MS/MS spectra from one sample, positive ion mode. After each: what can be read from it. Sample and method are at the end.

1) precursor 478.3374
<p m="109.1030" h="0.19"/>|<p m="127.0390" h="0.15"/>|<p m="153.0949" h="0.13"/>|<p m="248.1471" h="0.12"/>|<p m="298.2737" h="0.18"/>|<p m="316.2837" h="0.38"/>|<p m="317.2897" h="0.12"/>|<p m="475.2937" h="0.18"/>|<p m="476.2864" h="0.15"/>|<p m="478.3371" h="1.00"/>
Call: Neutral losses: C6H10O5 to 316.2837, C6H12O6 to 298.2737. RT 5.3 min.

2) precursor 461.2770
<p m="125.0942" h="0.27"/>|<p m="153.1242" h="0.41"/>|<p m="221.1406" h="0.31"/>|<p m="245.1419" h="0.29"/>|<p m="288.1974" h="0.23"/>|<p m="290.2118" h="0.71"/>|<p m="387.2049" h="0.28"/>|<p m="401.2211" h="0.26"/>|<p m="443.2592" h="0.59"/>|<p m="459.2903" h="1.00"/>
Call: No annotation. RT 5.2 min.

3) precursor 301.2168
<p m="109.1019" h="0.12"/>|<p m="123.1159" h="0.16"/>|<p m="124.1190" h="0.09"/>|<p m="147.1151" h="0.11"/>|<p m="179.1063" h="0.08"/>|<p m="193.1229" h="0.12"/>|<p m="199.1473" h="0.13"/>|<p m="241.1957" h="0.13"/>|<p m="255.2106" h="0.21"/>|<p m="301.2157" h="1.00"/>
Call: Neutral losses: CH2O2 to 255.2106, C2H4O2 to 241.1957. Ion formula C20H29O2+; adduct and structure open. RT 6.2 min.

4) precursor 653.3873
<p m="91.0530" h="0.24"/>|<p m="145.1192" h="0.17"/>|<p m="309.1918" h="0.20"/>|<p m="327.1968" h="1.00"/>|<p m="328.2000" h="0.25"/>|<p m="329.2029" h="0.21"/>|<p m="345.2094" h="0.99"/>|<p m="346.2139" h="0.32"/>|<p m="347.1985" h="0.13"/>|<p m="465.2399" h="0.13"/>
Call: Tentative composition C36H61O6S2+. A better scan would help confirm this. RT 6.0 min.

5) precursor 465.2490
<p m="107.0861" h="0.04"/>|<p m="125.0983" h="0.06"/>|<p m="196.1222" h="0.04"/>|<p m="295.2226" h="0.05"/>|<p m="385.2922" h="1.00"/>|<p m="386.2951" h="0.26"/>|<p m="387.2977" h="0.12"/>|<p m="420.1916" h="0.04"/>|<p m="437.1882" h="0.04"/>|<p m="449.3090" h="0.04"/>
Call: Neutral losses: SO3 to 385.2922. Tentatively CCCCCCCCCCCCOCCOCCOCCOCCOS(=O)(=O)O or a related isomer (C20H42O8S, [M+Na]+). Class: Organic sulfuric acids and derivatives. This ion alone may not settle the call. RT 6.1 min.

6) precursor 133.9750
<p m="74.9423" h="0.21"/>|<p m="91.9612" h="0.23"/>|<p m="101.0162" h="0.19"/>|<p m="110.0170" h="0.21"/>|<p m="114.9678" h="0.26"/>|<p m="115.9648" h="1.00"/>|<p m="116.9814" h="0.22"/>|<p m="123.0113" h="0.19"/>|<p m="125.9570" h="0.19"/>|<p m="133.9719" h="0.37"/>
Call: Neutral losses: H2O to 115.9648. RT 10.0 min.

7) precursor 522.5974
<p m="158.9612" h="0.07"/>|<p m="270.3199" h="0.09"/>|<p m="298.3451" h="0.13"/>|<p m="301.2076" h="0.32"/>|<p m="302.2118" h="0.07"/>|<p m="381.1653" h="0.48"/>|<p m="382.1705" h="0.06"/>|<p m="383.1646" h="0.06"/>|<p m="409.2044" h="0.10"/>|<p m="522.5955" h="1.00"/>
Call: Tentative composition C36H76N+. RT 9.9 min.

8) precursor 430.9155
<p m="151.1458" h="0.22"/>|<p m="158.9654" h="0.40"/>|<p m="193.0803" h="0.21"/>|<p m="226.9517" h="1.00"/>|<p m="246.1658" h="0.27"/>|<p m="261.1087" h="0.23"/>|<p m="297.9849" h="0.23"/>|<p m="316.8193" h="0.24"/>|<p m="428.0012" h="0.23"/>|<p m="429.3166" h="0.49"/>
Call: Likely inorganic or metal-containing ion. A better scan would help confirm this. RT 9.9 min.

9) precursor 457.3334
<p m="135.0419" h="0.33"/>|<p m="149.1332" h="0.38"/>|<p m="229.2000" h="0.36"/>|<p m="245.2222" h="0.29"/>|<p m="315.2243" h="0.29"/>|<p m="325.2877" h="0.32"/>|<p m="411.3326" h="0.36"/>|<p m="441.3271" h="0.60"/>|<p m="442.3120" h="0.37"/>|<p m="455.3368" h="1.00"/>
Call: Tentative composition C29H45O4+. A better scan would help confirm this. Some main peaks are unassigned, so the spectrum may be mixed. RT 7.4 min.

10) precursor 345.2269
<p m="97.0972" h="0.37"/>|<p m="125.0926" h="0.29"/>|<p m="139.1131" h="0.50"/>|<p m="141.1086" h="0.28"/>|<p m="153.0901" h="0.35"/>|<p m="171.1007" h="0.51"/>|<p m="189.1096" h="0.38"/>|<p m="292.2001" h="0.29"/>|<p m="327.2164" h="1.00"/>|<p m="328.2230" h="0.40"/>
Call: Neutral losses: H2O to 327.2164. Main product ions: 327.2164 C18H31O5+, 171.1007 C9H15O3+. Tentative composition C18H33O6+. RT 5.4 min.

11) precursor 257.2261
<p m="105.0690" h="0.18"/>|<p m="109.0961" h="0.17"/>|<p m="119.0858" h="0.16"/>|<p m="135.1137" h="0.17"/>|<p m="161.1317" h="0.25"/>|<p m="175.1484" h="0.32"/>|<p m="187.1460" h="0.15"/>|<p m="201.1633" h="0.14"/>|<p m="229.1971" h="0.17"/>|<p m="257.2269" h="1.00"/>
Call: Neutral losses: C4H8 to 201.1633. Peaks explained: 175.1484 C13H19+, 161.1317 C12H17+. Tentative composition C19H29+. RT 7.3 min.

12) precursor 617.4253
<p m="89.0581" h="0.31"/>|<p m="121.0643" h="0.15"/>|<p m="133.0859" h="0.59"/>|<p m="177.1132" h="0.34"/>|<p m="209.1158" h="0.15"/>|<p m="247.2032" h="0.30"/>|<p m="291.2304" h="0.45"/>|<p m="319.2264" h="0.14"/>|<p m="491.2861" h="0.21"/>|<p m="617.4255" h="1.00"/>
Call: Fragment formulas: 491.2861 C24H43O10+, 291.2304 C19H31O2+, 177.1132 C8H17O4+, 133.0859 C6H13O3+. Likely Nonoxynol-9, CCCCCCCCCc1ccc(OCCOCCOCCOCCOCCOCCOCCOCCOCCO)cc1 or a close isomer (C33H60O10, [M+H]+). RT 6.8 min.
Possible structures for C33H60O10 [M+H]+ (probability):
- Nonoxynol-9, CCCCCCCCCc1ccc(OCCOCCOCCOCCOCCOCCOCCOCCOCCO)cc1 0.36
- CCC(C)CC(C)(CC)c1ccc(OCCOCCOCCOCCOCCOCCOCCOCCOCCO)cc1 0.13
- CCC(C)CCC(CC)c1ccc(OCCOCCOCCOCCOCCOCCOCCOCCOCCO)cc1 0.09
- CCCCCCC(C)(C)c1ccc(OCCOCCOCCOCCOCCOCCOCCOCCOCCO)cc1 0.06
- none of these 0.36

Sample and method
Listed for the study as a whole: Homo sapiens, environmental samples
Instrument: maXis
Preparation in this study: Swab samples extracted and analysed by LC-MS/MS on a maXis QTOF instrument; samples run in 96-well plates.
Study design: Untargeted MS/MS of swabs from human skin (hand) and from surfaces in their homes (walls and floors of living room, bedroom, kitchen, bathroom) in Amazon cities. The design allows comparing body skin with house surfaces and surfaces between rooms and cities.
Material: house wall surface
Study: Amazon skin and environmental samples
Repository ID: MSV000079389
